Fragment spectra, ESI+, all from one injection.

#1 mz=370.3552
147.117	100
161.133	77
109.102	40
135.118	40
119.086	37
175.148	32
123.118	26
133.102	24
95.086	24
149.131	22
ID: C27H45+; most likely C27H48O2 as [M+H-2H2O]+. No structure assigned. Class: Steroids and steroid derivatives. What was isolated is the M+1 isotope of that ion. (p = 0.71). It comes off at 10.5 min.

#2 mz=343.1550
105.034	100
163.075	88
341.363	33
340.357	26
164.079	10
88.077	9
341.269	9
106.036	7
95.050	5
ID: [M+H]+ of C20H22O5; probably Di(propylene glycol) dibenzoate, CC(COCC(C)OC(=O)c1ccccc1)OC(=O)c1ccccc1 or a near isomer. Class: Benzene and substituted derivatives. A better scan would help confirm this. (p = 0.87). It comes off at 9.5 min.
Possible structures for C20H22O5 [M+H]+ (probability): Di(propylene glycol) dibenzoate, CC(COCC(C)OC(=O)c1ccccc1)OC(=O)c1ccccc1: 0.40; 2-(2-benzoyloxypropoxy)propyl benzoate, CC(COC(=O)c1ccccc1)OCC(C)OC(=O)c1ccccc1: 0.11; 2-(1-benzoyloxypropan-2-yloxy)propyl benzoate, CC(COC(=O)c1ccccc1)OC(C)COC(=O)c1ccccc1: 0.05; 3-(3-benzoyloxypropoxy)propyl benzoate, O=C(OCCCOCCCOC(=O)c1ccccc1)c1ccccc1: 0.05; something else: 0.39
Fragment ions: 163.075 C10H11O2+; 105.034 C7H5O+; 95.050 C6H7O+

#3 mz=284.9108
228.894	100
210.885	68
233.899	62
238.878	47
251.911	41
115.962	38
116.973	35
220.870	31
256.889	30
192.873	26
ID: Reads as inorganic or metal-containing ion. (p = 0.80). It comes off at 10.9 min.

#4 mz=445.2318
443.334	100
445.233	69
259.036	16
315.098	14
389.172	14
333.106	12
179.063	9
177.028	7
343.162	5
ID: Ion formula probably C20H39NaO7P+. It comes off at 11.7 min.

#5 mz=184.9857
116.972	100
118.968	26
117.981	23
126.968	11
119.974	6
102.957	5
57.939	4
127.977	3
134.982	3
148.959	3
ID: Reads as inorganic or metal-containing ion. (p = 0.80). It comes off at 11.5 min.

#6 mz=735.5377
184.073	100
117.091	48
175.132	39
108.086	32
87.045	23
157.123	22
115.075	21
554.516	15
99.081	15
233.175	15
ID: Ion formula probably C42H76N2O6P+. A better scan would help confirm this. (p = 0.87). It comes off at 9.4 min.
Fragment ions: 184.073 C5H15NO4P+; 175.132 C9H19O3+; 157.123 C9H17O2+; 117.091 C6H13O2+; 115.075 C6H11O2+; 99.081 C6H11O+; 87.045 C4H7O2+

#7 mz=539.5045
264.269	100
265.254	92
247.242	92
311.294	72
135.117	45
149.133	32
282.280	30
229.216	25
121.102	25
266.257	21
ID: Ion formula probably C34H67O4+. A better scan would help confirm this. (p = 0.86). It comes off at 10.8 min.
Fragment ions: 311.294 C20H39O2+; 265.254 C18H33O+; 247.242 C18H31+; 229.216 C14H29O2+; 149.133 C11H17+; 135.117 C10H15+; 121.102 C9H13+

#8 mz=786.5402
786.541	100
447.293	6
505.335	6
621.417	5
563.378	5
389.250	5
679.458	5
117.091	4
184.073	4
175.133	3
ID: Probably PC O-36:6, C44H78NO7P, as [M+Na]+. This ion alone may not settle the call. (p = 0.75). It comes off at 9.6 min.
Fragment ions: 786.541 precursor; 175.133 C9H19O3+; 117.091 C6H13O2+

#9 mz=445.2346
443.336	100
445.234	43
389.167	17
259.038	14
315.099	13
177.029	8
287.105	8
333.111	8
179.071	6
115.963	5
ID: Ion formula probably C20H39NaO7P+. It comes off at 10.9 min.

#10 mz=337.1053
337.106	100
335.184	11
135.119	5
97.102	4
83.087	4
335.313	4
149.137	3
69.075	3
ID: Ion formula probably C18H18NaO5+. This ion alone may not settle the call. It comes off at 10.6 min.

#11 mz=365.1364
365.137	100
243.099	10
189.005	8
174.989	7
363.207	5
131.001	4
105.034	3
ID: Ion formula probably C20H22NaO5+. A better scan would help confirm this. It comes off at 10.9 min.

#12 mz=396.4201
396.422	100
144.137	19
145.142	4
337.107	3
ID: Ion formula probably C26H54NO+. Class: Fatty Acyls. (p = 0.82). It comes off at 10.4 min.
Possible structures for C26H53NO [M+H]+ (probability): N-octadecyloctanamide, CCCCCCCCCCCCCCCCCCNC(=O)CCCCCCC: 0.20; CCCCCCCCCCCCCCCCCCNC(=O)C(CCC)CCC (in silico): 0.05; something else: 0.75
Fragment ions: 396.422 precursor; 144.137 C8H18NO+

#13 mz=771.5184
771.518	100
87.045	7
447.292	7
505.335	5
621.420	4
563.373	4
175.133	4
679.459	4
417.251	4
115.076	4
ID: Fragments with one fitting formula: 87.045 C4H7O2+. It comes off at 9.8 min.

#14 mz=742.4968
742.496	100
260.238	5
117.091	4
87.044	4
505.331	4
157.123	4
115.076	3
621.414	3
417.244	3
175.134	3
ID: Fragments with one fitting formula: 87.044 C4H7O2+. Candidate ion formulas, none certain: C40H73NO9P+ (86% of fragment height). It comes off at 9.6 min.

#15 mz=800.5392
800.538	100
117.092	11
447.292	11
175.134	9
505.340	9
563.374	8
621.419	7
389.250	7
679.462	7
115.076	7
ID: No annotation. It comes off at 10.0 min.

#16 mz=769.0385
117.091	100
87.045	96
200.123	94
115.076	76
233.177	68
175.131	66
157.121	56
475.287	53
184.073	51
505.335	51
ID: Fragments with one fitting formula: 87.045 C4H7O2+. It comes off at 9.8 min.

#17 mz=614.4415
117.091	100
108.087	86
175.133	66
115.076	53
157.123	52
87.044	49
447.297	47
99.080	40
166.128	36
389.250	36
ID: Fragments with one fitting formula: 87.044 C4H7O2+. It comes off at 10.7 min.

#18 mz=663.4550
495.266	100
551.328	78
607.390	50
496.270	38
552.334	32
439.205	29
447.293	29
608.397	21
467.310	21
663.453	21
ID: Likely Tris(2,4-di-tert-butylphenyl)phosphate, CC(C)(C)c1ccc(OP(=O)(Oc2ccc(C(C)(C)C)cc2C(C)(C)C)Oc2ccc(C(C)(C)C)cc2C(C)(C)C)c(C(C)(C)C)c1 (C42H63O4P, [M+H]+). (p = 0.79). It comes off at 11.3 min.
Possible structures for C42H63O4P [M+H]+ (probability): Tris(2,4-di-tert-butylphenyl)phosphate, CC(C)(C)c1ccc(OP(=O)(Oc2ccc(C(C)(C)C)cc2C(C)(C)C)Oc2ccc(C(C)(C)C)cc2C(C)(C)C)c(C(C)(C)C)c1: 0.79; something else: 0.21
Fragment ions: 663.453 precursor; 607.390 C38H56O4P+ loss of C4H8; 551.328 C34H48O4P+; 495.266 C30H40O4P+; 439.205 C26H32O4P+

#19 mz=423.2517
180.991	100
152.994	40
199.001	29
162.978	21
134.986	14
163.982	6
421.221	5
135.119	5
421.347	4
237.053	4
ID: C20H40O7P+; most likely C20H39O7P as [M+H]+. No structure assigned. A better scan would help confirm this. (p = 0.80). It comes off at 10.5 min.
Possible structures for C20H39O7P [M+H]+ (probability): dibutyl 2-dibutoxyphosphorylbutanedioate, CCCCOC(=O)CC(C(=O)OCCCC)P(=O)(OCCCC)OCCCC: 0.26; (1,4-dioctoxy-1,4-dioxobutan-2-yl)phosphonic acid, CCCCCCCCOC(=O)CC(C(=O)OCCCCCCCC)P(=O)(O)O: 0.10; something else: 0.64
Fragment ions: 180.991 C4H6O6P+; 162.978 C4H4O5P+; 152.994 C3H6O5P+; 135.119 C10H15+; 134.986 C3H4O4P+

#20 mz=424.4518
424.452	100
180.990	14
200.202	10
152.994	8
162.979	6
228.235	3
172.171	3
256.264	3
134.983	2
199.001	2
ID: The ion is C28H58NO+. A better scan would help confirm this. It comes off at 10.9 min.

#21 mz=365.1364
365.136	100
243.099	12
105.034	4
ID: Ion formula probably C20H22NaO5+. (p = 0.63). It comes off at 12.0 min.
Possible structures for C20H22O5 [M+Na]+ (probability): Di(propylene glycol) dibenzoate, CC(COCC(C)OC(=O)c1ccccc1)OC(=O)c1ccccc1: 0.29; 2-(2-benzoyloxypropoxy)propyl benzoate, CC(COC(=O)c1ccccc1)OCC(C)OC(=O)c1ccccc1: 0.09; 3-(3-benzoyloxypropoxy)propyl benzoate, O=C(OCCCOCCCOC(=O)c1ccccc1)c1ccccc1: 0.06; [2-(benzoyloxymethyl)-2-(hydroxymethyl)butyl] benzoate, CCC(CO)(COC(=O)c1ccccc1)COC(=O)c1ccccc1: 0.05; something else: 0.51
Fragment ions: 365.136 precursor; 105.034 C7H5O+

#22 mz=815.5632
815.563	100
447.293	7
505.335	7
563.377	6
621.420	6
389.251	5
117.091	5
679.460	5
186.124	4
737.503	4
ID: Ion formula probably C46H81NaO8P+. This ion alone may not settle the call. It comes off at 9.8 min.

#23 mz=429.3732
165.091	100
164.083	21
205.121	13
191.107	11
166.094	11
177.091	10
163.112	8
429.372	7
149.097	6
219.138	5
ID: C29H49O2+; most likely C29H48O2 as [M+H]+. No structure assigned. Class: Prenol lipids. (p = 0.74). It comes off at 10.6 min.
Possible structures for C29H48O2 [M+H]+ (probability): C=C(C)CCCC(C)CCCC(C)CCCC1(C)CCc2c(C)c(O)c(C)c(C)c2O1: 0.30; C=C(C)C(CCC(C)CCCC(C)C)CCC1(C)CCc2c(C)c(O)c(C)c(C)c2O1: 0.03; something else: 0.67
Fragment ions: 429.372 precursor; 219.138 C14H19O2+; 205.121 C13H17O2+; 191.107 C12H15O2+; 177.091 C11H13O2+; 165.091 C10H13O2+; 163.112 C11H15O+; 149.097 C10H13O+

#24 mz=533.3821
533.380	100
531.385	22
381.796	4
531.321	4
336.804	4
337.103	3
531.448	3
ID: Ion formula probably C30H54NaO6+. This ion alone may not settle the call. It comes off at 9.5 min.

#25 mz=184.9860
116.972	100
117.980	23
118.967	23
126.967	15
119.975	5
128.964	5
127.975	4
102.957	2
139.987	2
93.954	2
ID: Reads as inorganic or metal-containing ion. (p = 0.80). It comes off at 10.9 min.

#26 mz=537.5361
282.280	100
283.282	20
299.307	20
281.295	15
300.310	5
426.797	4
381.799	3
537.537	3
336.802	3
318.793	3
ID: Tentatively N-[2-(hexadecanoylamino)ethyl]hexadecanamide, CCCCCCCCCCCCCCCC(=O)NCCNC(=O)CCCCCCCCCCCCCCC or a related isomer (C34H68N2O2, [M+H]+). Class: Fatty Acyls. (p = 0.66). It comes off at 11.3 min.
Possible structures for C34H68N2O2 [M+H]+ (probability): N-[2-(hexadecanoylamino)ethyl]hexadecanamide, CCCCCCCCCCCCCCCC(=O)NCCNC(=O)CCCCCCCCCCCCCCC: 0.66; something else: 0.34
Fragment ions: 537.537 precursor; 299.307 C18H39N2O+; 282.280 C18H36NO+; 281.295 C18H37N2+

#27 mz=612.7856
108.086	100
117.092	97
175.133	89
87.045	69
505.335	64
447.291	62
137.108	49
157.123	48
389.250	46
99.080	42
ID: Fragments with one fitting formula: 137.108 C8H13N2+, 87.045 C4H7O2+. It comes off at 10.8 min.

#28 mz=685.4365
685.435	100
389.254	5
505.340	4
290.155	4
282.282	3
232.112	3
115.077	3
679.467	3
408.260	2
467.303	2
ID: Ion formula probably C42H63NaO4P+. This ion alone may not settle the call. It comes off at 11.4 min.

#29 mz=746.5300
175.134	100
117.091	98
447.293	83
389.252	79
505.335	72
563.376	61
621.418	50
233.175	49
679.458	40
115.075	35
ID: Candidate ion formulas, none certain: C40H77NO9P+ (93% of fragment height). It comes off at 9.4 min.

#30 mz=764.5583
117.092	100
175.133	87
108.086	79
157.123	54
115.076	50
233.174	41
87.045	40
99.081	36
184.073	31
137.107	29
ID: Tentatively the lipid PC O-36:6 (C44H78NO7P, [M+H]+). A better scan would help confirm this. (p = 0.68). It comes off at 9.6 min.
Fragment ions: 233.174 C12H25O4+; 184.073 C5H15NO4P+; 175.133 C9H19O3+; 157.123 C9H17O2+; 117.092 C6H13O2+; 115.076 C6H11O2+; 99.081 C6H11O+; 87.045 C4H7O2+

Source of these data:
Sample origin: Homo sapiens
Mass spectrometer: maXis
Preparation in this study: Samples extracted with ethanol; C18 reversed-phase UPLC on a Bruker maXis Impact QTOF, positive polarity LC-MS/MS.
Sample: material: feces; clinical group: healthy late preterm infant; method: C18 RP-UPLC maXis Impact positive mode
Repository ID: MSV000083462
